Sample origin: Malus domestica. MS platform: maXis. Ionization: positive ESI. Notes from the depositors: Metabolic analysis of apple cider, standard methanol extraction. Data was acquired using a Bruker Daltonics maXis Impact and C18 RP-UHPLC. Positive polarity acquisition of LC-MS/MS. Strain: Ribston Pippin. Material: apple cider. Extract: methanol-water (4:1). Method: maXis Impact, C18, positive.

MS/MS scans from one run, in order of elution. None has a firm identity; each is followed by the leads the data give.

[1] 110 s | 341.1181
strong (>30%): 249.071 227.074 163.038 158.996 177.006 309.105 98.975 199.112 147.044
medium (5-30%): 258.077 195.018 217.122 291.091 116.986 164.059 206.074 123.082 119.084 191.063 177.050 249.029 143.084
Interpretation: Likely calcium adduct ion: CaC17H21N2O3+. (p = 0.57)

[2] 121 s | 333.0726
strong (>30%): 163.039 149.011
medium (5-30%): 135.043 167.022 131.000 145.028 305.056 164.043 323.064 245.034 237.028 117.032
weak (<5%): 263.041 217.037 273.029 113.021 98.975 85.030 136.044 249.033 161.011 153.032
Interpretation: Likely calcium adduct ion: CaC8H22N2O7Cl+. (p = 0.52)

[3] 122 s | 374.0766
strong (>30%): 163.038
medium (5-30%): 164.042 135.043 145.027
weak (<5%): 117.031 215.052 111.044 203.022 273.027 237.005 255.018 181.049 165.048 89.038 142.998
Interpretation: No formula scored well. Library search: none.

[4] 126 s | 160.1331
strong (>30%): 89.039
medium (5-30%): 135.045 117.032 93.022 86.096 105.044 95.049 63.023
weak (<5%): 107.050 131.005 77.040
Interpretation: Tentative composition C8H18NO2+. Much of the strong signal is not assigned to this ion.

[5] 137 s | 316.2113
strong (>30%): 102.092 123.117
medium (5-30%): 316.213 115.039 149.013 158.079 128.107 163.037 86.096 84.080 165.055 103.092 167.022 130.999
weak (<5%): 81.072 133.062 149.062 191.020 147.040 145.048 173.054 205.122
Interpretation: Likely formula C16H29NO5 ([M+H]+, ion C16H30NO5+). (p = 0.84).
Annotated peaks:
316.213 precursor
165.055 C9H9O3+
128.107 C7H14NO+
123.117 C9H15+
115.039 C5H7O3+
102.092 C5H12NO+
86.096 C5H12N+
84.080 C5H10N+
Candidates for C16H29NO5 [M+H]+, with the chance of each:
COC(=O)CCC(=O)OCCN1C(C)(C)CC(O)CC1(C)C: 21%
COC(=O)CCC(=O)OC1CC(C)(C)N(CCO)C(C)(C)C1 (in silico): 6%
other: 73%

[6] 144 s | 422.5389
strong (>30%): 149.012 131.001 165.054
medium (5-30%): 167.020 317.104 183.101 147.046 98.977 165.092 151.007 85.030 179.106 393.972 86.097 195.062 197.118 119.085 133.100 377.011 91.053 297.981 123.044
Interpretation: Fragments with one fitting formula: 133.100 C10H13+, 123.044 C7H7O2+, 119.085 C9H11+, 91.053 C7H7+, 86.097 C5H12N+. No formula scored well. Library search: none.

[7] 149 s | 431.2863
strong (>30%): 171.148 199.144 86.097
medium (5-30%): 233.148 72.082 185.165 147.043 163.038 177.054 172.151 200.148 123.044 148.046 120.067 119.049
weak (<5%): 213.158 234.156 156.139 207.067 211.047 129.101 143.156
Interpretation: Likely formula C20H38N4O6 ([M+H]+, ion C20H39N4O6+). (p = 0.98).
Annotated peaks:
233.148 C10H21N2O4+
199.144 C10H19N2O2+
185.165 C10H21N2O+
177.054 C10H9O3+
171.148 C9H19N2O+
163.038 C7H5N3O2+•
156.139 C9H18NO+
147.043 C9H7O2+
123.044 C7H7O2+
119.049 C8H7O+
86.097 C5H12N+
Candidates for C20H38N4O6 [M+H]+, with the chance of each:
CC(C)CC(NC(=O)C(NC(=O)C(N)C(C)C)C(C)C)C(=O)NC(C(=O)O)C(C)O (in silico): 8%
CCC(C)C(NC(=O)C(NC(=O)C(N)C(C)C)C(C)C)C(=O)NC(C(=O)O)C(C)O (in silico): 5%
other: 87%

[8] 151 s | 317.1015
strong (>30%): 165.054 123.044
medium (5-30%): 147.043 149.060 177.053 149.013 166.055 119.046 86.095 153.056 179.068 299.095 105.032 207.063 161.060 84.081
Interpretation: Likely formula C17H16O6 ([M+H]+, ion C17H17O6+). A better scan would help confirm this. (p = 0.74).
Annotated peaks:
165.054 C9H9O3+
161.060 C10H9O2+
149.060 C9H9O2+
147.043 C9H7O2+
123.044 C7H7O2+

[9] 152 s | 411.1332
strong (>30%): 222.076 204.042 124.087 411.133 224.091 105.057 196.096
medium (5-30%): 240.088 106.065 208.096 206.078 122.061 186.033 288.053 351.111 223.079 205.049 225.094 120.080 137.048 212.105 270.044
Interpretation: Likely formula C17H22N4O6S ([M+H]+, ion C17H23N4O6S+). (p = 0.81).
Annotated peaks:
411.133 precursor
351.111 C15H19N4O4S+ (C2H4O2 lost)
288.053 C11H14NO6S+
224.091 C11H14NO4+
222.076 C11H12NO4+
208.096 C11H14NO3+
196.096 C10H14NO3+
124.087 C6H10N3+
120.080 C8H10N+
106.065 C7H8N+
105.057 C7H7N+•
Candidates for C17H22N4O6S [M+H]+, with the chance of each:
Cc1cc(C)nc(NS(=O)(=O)c2ccc(NCC(=O)C(O)C(O)CO)cc2)n1 (in silico): 11%
other: 89%

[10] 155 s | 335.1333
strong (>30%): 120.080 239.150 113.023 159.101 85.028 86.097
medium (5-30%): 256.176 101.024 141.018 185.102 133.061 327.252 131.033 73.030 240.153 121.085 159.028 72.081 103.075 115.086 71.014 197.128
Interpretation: Neutral losses: C6H8O6 to 159.101. Fragments with one fitting formula: 159.101 C8H15O3+, 141.018 C6H5O4+, 120.080 C8H10N+, 115.086 C5H11N2O+, 113.023 C5H5O3+, 101.024 C4H5O3+, 86.097 C5H12N+, 85.028 C4H5O2+, 72.081 C4H10N+. Commonly read as 120.080 (phenylalanine immonium), 86.097 (leucine or isoleucine immonium), though other structures fit. No formula scored well. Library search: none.

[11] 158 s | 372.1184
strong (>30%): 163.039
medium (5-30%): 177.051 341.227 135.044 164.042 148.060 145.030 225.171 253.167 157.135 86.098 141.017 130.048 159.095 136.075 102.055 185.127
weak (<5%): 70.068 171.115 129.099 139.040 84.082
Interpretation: Tentative composition C18H18N3O6+. (p = 0.54).
Annotated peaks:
177.051 C5H9N2O5+
163.039 C9H7O3+
148.060 C5H10NO4+
141.017 C6H5O4+
136.075 C8H10NO+
135.044 C8H7O2+
102.055 C4H8NO2+

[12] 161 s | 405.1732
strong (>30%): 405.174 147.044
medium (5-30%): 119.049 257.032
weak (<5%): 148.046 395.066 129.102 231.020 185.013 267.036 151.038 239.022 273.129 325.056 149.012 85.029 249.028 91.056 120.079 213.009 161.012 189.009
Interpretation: Tentative composition C16H30NaO10+. (p = 0.58).
Annotated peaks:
405.174 precursor
151.038 C8H7O3+
147.044 C9H7O2+
119.049 C8H7O+

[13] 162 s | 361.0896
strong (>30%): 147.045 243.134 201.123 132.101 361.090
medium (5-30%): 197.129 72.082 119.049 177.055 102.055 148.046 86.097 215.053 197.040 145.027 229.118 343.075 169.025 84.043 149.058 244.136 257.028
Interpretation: Fragments with one fitting formula: 102.055 C4H8NO2+, 84.043 C4H6NO+. No formula scored well. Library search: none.

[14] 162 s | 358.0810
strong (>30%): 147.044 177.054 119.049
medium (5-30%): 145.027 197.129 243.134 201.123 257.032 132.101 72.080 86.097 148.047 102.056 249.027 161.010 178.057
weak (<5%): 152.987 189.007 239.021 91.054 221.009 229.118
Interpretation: Fragments with one fitting formula: 86.097 C5H12N+, 72.080 C4H10N+. No formula scored well. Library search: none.

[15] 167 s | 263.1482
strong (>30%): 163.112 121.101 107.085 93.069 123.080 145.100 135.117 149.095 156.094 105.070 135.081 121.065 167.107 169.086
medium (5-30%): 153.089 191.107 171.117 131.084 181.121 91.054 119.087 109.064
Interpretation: Fragments with one fitting formula: 163.112 C11H15O+, 135.117 C10H15+, 121.101 C9H13+, 121.065 C8H9O+, 105.070 C8H9+. Formula candidates: C12H23O6+ (74% of fragment height). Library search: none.

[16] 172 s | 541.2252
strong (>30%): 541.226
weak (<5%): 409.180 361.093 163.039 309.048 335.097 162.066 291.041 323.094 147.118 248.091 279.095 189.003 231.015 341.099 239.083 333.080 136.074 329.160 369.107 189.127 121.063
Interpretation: Likely formula C24H38O12 ([M+Na]+, ion C24H38NaO12+). A better scan would help confirm this. (p = 0.72).
Annotated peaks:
541.226 precursor
409.180 C19H30NaO8+
335.097 C13H19O10+
329.160 C16H25O7+
323.094 C10H20NaO10+
189.127 C13H17O+
189.003 C6H5O7+
163.039 C9H7O3+
Candidates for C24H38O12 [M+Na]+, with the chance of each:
CC(=O)C=CC12OC1(C)CC(OC1OC(COC3OCC(O)(CO)C3O)C(O)C(O)C1O)CC2(C)C: 15%
other: 85%

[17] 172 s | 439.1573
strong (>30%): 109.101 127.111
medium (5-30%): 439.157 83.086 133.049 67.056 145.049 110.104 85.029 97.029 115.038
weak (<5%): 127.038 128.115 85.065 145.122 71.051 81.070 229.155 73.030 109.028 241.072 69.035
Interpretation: Tentative composition C19H28NaO10+. Another ion of the same compound would help confirm this. (p = 0.80).
Annotated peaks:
439.157 precursor
145.049 C6H9O4+
133.049 C5H9O4+
127.111 C8H15O+
127.038 C6H7O3+
115.038 C5H7O3+
109.101 C8H13+
97.029 C5H5O2+
85.029 C4H5O2+
83.086 C6H11+

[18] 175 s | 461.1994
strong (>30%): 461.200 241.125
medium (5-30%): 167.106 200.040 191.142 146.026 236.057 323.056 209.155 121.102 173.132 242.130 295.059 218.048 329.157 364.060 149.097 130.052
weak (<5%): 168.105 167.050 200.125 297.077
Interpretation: Composition C19H34NaO11+; not identified further. Another ion of the same compound would help confirm this.

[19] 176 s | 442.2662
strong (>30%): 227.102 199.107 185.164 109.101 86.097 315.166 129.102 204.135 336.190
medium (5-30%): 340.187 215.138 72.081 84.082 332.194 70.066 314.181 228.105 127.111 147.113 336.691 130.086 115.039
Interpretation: Likely formula C20H35N5O6 ([M+H]+, ion C20H36N5O6+). A better scan would help confirm this. (p = 0.88).
Annotated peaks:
340.187 C16H26N3O5+
336.190 C17H26N3O4+
315.166 C13H23N4O5+
314.181 C13H24N5O4+
227.102 C10H15N2O4+
215.138 C10H19N2O3+
199.107 C9H15N2O3+
185.164 C10H21N2O+
147.113 C6H15N2O2+
130.086 C6H12NO2+
129.102 C6H13N2O+
127.111 C8H15O+
115.039 C5H7O3+
109.101 C8H13+
86.097 C5H12N+
72.081 C4H10N+

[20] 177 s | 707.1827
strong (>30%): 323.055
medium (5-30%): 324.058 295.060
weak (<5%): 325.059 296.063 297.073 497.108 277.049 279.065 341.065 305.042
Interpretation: Tentative composition C32H35O18+. (p = 0.80).
Annotated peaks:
323.055 C18H11O6+
295.060 C17H11O5+

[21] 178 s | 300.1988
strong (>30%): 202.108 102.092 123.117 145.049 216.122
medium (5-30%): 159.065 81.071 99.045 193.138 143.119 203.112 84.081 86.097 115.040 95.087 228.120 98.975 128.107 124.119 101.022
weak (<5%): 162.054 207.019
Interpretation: Likely magnesium adduct ion: MgC12H31NO4Na+. (p = 0.56)

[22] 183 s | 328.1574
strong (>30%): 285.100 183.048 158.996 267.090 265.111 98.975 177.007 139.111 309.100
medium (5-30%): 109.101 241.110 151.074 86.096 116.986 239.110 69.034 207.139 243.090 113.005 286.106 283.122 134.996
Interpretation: Fragments with one fitting formula: 109.101 C8H13+, 86.096 C5H12N+, 69.034 C4H5O+. Commonly read as 86.096 (leucine or isoleucine immonium), though other structures fit. No formula scored well. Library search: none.
